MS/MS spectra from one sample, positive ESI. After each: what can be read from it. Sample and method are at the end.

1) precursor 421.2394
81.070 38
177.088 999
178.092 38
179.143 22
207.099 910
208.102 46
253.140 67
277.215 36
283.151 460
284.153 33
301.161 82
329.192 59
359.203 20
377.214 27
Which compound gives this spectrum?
[M+H]+ of C16H32N6O7, probably COCOCN(COC)c1nc(N(COC)COC)nc(N(COC)COC)n1. Estimated probability 0.75. Retention 4.5 min.
Structure candidates for C16H32N6O7 [M+H]+, most likely first: COCOCN(COC)c1nc(N(COC)COC)nc(N(COC)COC)n1, p=0.75; none of these, p=0.25

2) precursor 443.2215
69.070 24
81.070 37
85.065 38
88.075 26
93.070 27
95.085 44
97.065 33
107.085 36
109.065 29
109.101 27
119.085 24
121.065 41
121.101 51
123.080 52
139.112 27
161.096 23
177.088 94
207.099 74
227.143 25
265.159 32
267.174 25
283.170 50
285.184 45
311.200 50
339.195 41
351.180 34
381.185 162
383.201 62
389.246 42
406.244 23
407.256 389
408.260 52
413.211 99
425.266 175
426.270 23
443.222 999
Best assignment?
Losses from the precursor: CH2O to 413.211, C2H4O2 to 383.201. Ion formula C16H32N6NaO7+; adduct and structure open. A better scan would help confirm this. Retention 4.5 min.

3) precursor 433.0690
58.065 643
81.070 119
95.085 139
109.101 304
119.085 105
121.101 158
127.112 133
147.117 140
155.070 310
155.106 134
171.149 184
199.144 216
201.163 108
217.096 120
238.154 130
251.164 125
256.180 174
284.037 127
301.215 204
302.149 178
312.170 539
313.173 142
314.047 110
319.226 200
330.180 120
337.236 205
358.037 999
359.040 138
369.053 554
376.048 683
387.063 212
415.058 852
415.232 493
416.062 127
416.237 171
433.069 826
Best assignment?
Losses from the precursor: H2O to 415.058, CH2O2 to 387.063, CH2O2 + H2O to 369.053, C2H5NO2 to 358.037. C19H17N2O8S+; most likely C19H16N2O8S as [M+H]+. No structure assigned. A better scan would help confirm this. Estimated probability 0.75. Retention 4.6 min.

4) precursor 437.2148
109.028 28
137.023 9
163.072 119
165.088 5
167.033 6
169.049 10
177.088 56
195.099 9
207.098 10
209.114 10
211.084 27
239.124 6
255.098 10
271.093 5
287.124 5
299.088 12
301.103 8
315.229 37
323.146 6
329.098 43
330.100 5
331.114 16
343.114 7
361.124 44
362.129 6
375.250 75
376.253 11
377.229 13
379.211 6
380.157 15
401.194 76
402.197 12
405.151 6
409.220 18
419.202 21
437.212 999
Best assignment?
Losses from the precursor: CO to 409.220, 2 H2O to 401.194. [M+Na]+ of C22H30N4O4; probably Tentoxin, CC(C)CC1NC(=O)C(C)N(C)C(=O)CNC(=O)C(=Cc2ccccc2)N(C)C1=O or a near isomer. A better scan would help confirm this. Estimated probability 0.75. Retention 4.6 min.
Structure candidates for C22H30N4O4 [M+Na]+, most likely first: Tentoxin, CC(C)CC1NC(=O)C(C)N(C)C(=O)CNC(=O)C(=Cc2ccccc2)N(C)C1=O, p=0.75; none of these, p=0.25

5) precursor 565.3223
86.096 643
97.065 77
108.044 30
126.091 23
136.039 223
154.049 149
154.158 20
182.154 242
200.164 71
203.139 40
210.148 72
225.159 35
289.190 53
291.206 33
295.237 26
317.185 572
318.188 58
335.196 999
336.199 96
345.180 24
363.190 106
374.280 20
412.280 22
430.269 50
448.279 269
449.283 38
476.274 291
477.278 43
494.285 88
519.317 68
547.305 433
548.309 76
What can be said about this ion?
Low-mass fragments fit 154.049 C7H8NO3+, 97.065 C6H9O+, 86.096 C5H12N+. Possible markers: 86.096 (leucine or isoleucine immonium). Candidate ion formulas, none certain: C28H45N4O8+ 0.53. If right, neutral C28H44N4O8, [M+H]+. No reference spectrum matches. Retention 4.6 min.

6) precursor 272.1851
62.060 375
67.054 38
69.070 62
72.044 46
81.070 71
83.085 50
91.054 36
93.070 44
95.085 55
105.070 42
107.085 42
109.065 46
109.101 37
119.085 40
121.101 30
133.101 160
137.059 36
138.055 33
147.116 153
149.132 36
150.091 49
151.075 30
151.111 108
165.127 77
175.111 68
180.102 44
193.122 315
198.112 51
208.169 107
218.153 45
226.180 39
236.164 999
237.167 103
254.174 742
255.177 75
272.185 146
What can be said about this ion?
Losses from the precursor: H2O to 254.174, 2 H2O to 236.164, CH2O2 + H2O to 208.169. A weak lead: NAE 12:2;O2, C14H25NO4, [M+H]+. Estimated probability 0.52. Retention 4.6 min.

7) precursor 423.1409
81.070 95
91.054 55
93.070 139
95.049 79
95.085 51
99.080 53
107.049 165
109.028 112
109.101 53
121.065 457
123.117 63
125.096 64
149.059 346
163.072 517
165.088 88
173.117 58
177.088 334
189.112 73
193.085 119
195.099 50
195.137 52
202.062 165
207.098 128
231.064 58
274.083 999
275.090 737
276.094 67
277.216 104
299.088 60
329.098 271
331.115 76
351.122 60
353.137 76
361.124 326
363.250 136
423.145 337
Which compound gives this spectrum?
Tentative composition C22H24NaO7+. A better scan would help confirm this. Estimated probability 0.66. Retention 4.6 min.
Structure candidates for C22H24O7 [M+Na]+, most likely first: Yatein, COc1cc(CC2C(=O)OCC2Cc2ccc3c(c2)OCO3)cc(OC)c1OC, p=0.29; Brevipolide H, COc1ccc(C=CC(=O)OC(C)C(=O)C2CC2C(O)C2CC=CC(=O)O2)cc1, p=0.09; Hemiariensin, CC(=O)OCC(Cc1ccc2c(c1)OCO2)C(CO)Cc1ccc2c(c1)OCO2, p=0.03; none of these, p=0.59

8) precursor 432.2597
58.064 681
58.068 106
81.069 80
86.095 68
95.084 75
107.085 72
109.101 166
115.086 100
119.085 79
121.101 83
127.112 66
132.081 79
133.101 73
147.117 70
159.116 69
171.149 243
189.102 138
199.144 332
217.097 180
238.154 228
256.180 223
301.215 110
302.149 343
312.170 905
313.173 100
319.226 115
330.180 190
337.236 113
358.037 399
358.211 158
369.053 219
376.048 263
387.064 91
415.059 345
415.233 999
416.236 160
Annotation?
Losses from the precursor: NH3 to 415.233. Tentatively Tentoxin, CC(C)CC1NC(=O)C(C)N(C)C(=O)CNC(=O)C(=Cc2ccccc2)N(C)C1=O or a related isomer (C22H30N4O4, [M+NH4]+). Estimated probability 0.65. Retention 4.6 min.
Structure candidates for C22H30N4O4 [M+NH4]+, most likely first: Tentoxin, CC(C)CC1NC(=O)C(C)N(C)C(=O)CNC(=O)C(=Cc2ccccc2)N(C)C1=O, p=0.65; none of these, p=0.35

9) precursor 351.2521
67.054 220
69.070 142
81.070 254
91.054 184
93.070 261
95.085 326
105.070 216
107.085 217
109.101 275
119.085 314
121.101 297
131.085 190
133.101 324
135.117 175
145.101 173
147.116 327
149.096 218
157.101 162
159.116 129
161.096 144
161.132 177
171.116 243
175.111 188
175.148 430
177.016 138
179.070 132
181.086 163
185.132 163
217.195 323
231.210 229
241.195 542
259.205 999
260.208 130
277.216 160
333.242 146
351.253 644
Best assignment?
Losses from the precursor: H2O to 333.242. C21H35O4+; most likely C21H34O4 as [M+H]+. No structure assigned. Estimated probability 0.91. Retention 4.6 min.

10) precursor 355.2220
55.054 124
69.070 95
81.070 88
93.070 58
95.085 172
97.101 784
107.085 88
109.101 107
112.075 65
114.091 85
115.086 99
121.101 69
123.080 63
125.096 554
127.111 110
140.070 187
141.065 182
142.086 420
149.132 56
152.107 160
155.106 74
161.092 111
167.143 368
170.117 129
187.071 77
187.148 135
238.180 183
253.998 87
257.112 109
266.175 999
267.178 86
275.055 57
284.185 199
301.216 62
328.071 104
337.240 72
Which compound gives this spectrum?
Tentative composition C18H31N2O5+. Estimated probability 0.71. Retention 4.6 min.
Structure candidates for C18H30N2O5 [M+H]+, most likely first: CCC(C)C1OC(=O)C(C)NC(=O)CN(C)C(=O)C(C)(C)C(=O)C1C, p=0.19; none of these, p=0.81

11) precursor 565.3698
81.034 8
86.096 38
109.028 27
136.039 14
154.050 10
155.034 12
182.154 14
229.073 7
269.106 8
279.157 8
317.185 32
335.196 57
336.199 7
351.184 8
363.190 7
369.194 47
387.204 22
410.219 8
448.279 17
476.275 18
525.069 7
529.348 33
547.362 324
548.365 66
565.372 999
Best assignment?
Losses from the precursor: 2 H2O to 529.348. Low-mass fragments fit 109.028 C6H5O2+, 86.096 C5H12N+. Formula: undetermined. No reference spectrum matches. Retention 4.6 min.

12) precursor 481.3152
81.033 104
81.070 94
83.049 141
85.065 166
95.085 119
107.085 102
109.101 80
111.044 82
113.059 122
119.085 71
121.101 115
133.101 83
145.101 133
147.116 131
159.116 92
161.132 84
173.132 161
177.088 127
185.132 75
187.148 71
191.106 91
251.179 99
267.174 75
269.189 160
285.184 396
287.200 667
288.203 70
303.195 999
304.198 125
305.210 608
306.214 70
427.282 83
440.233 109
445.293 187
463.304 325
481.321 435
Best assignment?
Losses from the precursor: H2O to 463.304, 2 H2O to 445.293. C27H45O7+; most likely C27H44O7 as [M+H]+. No structure assigned. Estimated probability 0.77. Retention 4.6 min.

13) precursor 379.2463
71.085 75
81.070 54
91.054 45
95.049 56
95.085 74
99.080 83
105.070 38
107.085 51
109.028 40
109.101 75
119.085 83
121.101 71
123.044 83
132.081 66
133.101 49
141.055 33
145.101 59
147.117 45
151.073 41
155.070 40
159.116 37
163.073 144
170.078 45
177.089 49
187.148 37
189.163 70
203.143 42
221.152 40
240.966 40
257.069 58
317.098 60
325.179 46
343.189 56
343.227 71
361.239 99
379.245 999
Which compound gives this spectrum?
C22H35O5+; most likely C22H34O5 as [M+H]+. No structure assigned. Class: Prenol lipids. A better scan would help confirm this. Estimated probability 0.85. Retention 4.7 min.

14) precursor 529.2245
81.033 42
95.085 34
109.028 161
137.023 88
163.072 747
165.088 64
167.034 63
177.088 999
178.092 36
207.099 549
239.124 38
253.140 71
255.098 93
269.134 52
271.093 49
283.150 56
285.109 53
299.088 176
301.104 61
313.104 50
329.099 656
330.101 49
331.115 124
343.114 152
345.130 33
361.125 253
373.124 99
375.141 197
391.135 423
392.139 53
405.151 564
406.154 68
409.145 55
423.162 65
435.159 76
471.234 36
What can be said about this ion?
Low-mass fragments fit 109.028 C6H5O2+. Formula: undetermined. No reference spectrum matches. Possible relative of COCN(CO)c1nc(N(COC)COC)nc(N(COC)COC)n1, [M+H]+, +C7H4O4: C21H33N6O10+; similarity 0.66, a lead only. Retention 4.7 min.

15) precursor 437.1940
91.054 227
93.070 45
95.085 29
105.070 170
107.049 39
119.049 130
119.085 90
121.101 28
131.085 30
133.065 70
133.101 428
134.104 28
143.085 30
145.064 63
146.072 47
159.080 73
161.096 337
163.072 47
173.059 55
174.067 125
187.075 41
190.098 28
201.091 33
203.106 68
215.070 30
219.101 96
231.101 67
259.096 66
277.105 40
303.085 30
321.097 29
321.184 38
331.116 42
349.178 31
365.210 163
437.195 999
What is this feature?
Low-mass fragments fit 133.101 C10H13+, 119.085 C9H11+, 105.070 C8H9+, 93.070 C7H9+, 91.054 C7H7+. Possible markers: 91.054 (benzyl or tropylium). Candidate ion formulas, none certain: C26H29O6+ 0.68; C18H33N2O8S+ 0.22. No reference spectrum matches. Retention 4.7 min.

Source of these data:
Organism or sample type: Alternaria
Acquired on: Q Exactive
Extract: ethyl acetate
Time: 3 weeks
Method: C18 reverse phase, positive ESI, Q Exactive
Material: fungal culture extract
Project: Chemical and Genetic Fungal Diversity
